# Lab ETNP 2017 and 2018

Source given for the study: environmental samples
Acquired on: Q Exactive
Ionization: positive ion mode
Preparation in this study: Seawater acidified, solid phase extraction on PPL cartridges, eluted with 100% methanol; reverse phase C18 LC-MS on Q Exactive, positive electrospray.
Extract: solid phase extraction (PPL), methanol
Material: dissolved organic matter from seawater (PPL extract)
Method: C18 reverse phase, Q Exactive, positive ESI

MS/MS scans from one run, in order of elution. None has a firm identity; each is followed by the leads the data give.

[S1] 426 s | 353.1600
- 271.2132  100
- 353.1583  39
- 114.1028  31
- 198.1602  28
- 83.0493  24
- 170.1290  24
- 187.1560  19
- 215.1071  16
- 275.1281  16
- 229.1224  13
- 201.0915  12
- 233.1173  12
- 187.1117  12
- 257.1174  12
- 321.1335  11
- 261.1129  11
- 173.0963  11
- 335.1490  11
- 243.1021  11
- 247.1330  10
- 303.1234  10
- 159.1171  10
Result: Ion C18H25O7+, likely [M+H]+ of C18H24O7; structure open.

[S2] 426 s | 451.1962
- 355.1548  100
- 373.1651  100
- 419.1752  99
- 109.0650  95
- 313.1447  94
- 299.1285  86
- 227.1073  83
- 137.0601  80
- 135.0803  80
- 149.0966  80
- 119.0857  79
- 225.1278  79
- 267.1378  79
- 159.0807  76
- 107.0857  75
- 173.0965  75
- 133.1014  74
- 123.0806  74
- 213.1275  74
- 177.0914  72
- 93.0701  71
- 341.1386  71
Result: Ion formula probably C23H31O9+.
Peak assignments: 93.0701: C7H9+ | 107.0857: C8H11+ | 109.0650: C7H9O+ | 119.0857: C9H11+ | 123.0806: C8H11O+ | 133.1014: C10H13+ | 135.0803: C9H11O+ | 137.0601: C8H9O2+ | 149.0966: C10H13O+ | 159.0807: C11H11O+ | 173.0965: C12H13O+ | 177.0914: C11H13O2+ | 213.1275: C15H17O+ | 225.1278: C16H17O+ | 227.1073: C15H15O2+ | 267.1378: C18H19O2+ (loss of C5H12O7) | 299.1285: C18H19O4+ (loss of C5H12O5) | 313.1447: C19H21O4+ (loss of C4H10O5) | 341.1386: C20H21O5+ (loss of C3H10O4) | 355.1548: C21H23O5+ (loss of C2H8O4) | 373.1651: C21H25O6+ (loss of C2H6O3)

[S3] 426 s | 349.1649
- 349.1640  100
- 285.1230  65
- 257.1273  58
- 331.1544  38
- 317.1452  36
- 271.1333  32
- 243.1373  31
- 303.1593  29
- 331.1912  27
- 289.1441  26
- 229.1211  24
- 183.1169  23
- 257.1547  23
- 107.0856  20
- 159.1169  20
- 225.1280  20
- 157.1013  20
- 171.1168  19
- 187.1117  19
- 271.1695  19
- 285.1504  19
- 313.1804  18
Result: Ion C19H25O6+, likely [M+H]+ of C19H24O6; structure open.
Peak assignments: 107.0856: C8H11+ | 157.1013: C12H13+ (loss of C7H12O6) | 159.1169: C12H15+ (loss of C7H10O6) | 171.1168: C13H15+ (loss of C6H10O6) | 183.1169: C14H15+ (loss of C5H10O6) | 187.1117: C13H15O+ (loss of C6H10O5) | 225.1280: C16H17O+ (loss of C3H8O5) | 257.1547: C17H21O2+ (loss of C2H4O4) | 271.1333: C17H19O3+ (loss of C2H6O3) | 271.1695: C18H23O2+ (loss of CH2O4) | 289.1441: C17H21O4+ (loss of C2H4O2) | 303.1593: C18H23O4+ (loss of CH2O2) | 331.1544: C19H23O5+ (loss of H2O) | 349.1640: C19H25O6+ (precursor)
